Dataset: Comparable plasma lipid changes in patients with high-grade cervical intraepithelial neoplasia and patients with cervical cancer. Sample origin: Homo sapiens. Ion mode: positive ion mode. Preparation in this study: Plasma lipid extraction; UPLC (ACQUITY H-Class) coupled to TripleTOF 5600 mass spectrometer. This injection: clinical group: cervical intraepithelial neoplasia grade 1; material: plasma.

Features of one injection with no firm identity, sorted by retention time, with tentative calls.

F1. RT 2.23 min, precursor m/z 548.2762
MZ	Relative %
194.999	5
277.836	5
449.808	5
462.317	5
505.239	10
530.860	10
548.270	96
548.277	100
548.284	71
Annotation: Ion formula probably C27H44NNaO7P+. This ion alone may not settle the call.

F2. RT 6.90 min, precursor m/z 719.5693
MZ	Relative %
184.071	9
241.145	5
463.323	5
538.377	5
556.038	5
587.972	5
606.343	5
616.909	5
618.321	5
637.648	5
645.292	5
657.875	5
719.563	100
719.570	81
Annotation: Ion formula probably C39H80N2O7P+.

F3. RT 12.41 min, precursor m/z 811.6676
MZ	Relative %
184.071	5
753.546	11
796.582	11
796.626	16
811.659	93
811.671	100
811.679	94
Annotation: Ion formula probably C47H92N2O6P+.
